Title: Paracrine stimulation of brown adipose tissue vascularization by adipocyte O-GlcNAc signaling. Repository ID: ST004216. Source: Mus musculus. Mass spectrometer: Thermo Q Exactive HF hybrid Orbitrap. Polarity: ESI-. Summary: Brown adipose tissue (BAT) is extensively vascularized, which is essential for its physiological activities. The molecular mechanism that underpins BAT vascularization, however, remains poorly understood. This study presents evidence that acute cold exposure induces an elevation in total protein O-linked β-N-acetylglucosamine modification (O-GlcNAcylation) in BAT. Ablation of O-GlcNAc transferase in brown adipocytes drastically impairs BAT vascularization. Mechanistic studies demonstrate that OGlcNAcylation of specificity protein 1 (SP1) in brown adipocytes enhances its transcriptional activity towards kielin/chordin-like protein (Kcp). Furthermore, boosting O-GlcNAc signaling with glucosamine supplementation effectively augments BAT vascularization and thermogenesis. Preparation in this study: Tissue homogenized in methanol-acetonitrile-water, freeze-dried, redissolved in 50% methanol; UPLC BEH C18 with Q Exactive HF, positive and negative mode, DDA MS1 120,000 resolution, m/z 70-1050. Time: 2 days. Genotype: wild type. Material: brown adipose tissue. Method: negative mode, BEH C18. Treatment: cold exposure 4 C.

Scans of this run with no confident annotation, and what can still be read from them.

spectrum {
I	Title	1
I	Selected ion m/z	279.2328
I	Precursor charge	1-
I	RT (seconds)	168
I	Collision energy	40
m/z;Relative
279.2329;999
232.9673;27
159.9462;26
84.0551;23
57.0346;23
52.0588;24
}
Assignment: Best ion formula, uncertain: C18H31O2-.

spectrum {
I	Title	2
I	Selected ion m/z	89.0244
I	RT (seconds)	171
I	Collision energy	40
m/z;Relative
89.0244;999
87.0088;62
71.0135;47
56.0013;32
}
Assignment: Ion C3H5O3-, likely [M-H]- of C3H6O3; structure open.

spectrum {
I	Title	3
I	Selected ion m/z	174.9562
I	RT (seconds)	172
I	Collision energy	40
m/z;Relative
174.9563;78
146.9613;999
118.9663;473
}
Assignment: Reads as inorganic or metal-containing ion.

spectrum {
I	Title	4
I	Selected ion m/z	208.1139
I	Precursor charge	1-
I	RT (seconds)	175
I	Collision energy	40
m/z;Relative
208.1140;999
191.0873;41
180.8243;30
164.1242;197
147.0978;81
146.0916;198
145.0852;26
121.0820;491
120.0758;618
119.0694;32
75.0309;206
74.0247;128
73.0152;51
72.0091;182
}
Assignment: Neutral losses: CO2 to 164.1242.

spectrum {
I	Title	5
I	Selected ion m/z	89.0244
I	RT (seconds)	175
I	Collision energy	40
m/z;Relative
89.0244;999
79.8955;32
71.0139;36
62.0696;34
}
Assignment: Ion C3H5O3-, likely [M-H]- of C3H6O3; structure open.

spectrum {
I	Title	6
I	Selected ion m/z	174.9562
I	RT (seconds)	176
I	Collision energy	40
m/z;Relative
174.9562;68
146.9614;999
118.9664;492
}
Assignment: Reads as inorganic or metal-containing ion.

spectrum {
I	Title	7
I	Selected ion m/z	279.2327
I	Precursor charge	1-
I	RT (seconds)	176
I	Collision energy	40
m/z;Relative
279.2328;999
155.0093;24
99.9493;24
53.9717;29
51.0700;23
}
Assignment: Best ion formula, uncertain: C18H31O2-.

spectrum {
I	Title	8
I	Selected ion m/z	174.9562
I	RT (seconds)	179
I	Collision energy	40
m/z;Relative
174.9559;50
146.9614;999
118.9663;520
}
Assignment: Reads as inorganic or metal-containing ion.

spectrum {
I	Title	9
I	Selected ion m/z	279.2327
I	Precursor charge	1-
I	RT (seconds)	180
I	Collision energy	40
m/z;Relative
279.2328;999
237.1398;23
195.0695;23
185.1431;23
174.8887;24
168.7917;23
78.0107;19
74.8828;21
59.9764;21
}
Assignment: Best ion formula, uncertain: C18H31O2-.

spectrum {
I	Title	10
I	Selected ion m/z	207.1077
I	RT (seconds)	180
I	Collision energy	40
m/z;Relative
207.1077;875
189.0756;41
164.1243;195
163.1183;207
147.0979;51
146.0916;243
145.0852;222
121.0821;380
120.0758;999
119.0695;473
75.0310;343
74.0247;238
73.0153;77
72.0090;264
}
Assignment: Neutral losses: CO2 to 163.1183.

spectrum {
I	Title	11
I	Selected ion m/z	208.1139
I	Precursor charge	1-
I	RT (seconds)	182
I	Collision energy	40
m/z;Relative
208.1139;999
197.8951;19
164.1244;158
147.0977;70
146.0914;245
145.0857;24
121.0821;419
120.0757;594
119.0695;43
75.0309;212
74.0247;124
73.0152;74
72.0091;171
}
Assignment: Neutral losses: CO2 to 164.1244.

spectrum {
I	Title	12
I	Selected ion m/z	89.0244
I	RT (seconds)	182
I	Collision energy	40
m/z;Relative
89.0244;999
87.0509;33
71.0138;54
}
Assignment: Ion C3H5O3-, likely [M-H]- of C3H6O3; structure open. A better scan would help confirm this.
Assigned peaks: m/z 89.0244 C3H5O3- (precursor); m/z 71.0138 C3H3O2-
Candidates for C3H6O3 [M-H]-, with the chance of each: Dihydroxyacetone, O=C(CO)CO, p=19%; Lactic acid, CC(O)C(=O)O, p=8%; 1,1-dihydroxypropan-2-one, CC(=O)C(O)O, p=5%; Glyceraldehyde, O=CC(O)CO, p=3%; not listed, p=65%

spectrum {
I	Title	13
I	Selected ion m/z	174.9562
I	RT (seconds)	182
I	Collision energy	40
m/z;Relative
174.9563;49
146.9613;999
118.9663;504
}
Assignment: Reads as inorganic or metal-containing ion. A better scan would help confirm this.

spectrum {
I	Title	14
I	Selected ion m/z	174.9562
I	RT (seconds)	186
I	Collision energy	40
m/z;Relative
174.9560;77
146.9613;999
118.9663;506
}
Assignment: Reads as inorganic or metal-containing ion.

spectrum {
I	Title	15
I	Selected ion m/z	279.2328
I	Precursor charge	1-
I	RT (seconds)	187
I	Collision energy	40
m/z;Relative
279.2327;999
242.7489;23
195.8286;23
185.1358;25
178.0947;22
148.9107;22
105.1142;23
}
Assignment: Best ion formula, uncertain: C18H31O2-.

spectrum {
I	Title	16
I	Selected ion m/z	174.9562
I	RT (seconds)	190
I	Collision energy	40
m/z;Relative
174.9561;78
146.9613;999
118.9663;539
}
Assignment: Reads as inorganic or metal-containing ion.

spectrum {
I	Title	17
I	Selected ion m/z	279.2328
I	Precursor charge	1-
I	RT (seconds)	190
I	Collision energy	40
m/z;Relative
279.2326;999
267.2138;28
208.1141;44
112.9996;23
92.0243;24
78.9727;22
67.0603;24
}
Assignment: Best ion formula, uncertain: C18H31O2-.

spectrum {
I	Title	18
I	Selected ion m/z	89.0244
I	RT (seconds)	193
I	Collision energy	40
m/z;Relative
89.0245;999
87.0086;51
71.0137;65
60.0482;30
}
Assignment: Ion C3H5O3-, likely [M-H]- of C3H6O3; structure open.

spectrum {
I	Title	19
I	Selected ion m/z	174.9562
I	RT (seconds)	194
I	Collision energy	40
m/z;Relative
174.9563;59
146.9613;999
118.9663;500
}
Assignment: Reads as inorganic or metal-containing ion.

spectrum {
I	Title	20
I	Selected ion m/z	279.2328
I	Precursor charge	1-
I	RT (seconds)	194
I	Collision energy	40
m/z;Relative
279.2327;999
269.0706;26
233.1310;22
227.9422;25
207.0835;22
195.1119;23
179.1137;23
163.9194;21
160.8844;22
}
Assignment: Best ion formula, uncertain: C18H31O2-.

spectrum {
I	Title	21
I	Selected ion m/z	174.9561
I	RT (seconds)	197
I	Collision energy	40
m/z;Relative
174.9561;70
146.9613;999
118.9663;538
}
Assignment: Reads as inorganic or metal-containing ion.

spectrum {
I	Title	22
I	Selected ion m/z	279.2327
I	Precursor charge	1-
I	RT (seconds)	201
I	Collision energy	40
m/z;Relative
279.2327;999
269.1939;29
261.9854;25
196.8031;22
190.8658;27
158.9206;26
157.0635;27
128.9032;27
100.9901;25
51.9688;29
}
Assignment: Best ion formula, uncertain: C18H31O2-.

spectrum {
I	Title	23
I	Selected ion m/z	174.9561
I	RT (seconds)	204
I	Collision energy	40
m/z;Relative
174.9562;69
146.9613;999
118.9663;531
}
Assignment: Reads as inorganic or metal-containing ion.

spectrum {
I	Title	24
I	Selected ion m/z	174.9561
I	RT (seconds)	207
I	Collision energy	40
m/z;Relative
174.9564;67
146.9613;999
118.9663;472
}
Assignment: Reads as inorganic or metal-containing ion.

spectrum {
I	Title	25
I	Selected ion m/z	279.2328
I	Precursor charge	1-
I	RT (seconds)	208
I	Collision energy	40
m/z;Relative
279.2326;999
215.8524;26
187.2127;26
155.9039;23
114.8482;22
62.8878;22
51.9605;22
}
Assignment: Best ion formula, uncertain: C18H31O2-.

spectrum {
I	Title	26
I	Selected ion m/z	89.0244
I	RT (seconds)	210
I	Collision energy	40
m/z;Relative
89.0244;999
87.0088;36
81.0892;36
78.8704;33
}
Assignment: Ion C3H5O3-, likely [M-H]- of C3H6O3; structure open.

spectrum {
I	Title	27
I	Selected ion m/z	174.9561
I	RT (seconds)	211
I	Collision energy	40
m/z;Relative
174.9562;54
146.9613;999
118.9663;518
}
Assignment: Reads as inorganic or metal-containing ion.

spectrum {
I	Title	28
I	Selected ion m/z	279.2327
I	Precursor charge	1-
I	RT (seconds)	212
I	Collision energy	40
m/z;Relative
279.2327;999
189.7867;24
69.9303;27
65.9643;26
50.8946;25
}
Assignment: Best ion formula, uncertain: C18H31O2-.

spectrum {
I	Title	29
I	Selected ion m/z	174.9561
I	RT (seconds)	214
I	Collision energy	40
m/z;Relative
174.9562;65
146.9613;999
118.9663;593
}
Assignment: Reads as inorganic or metal-containing ion.
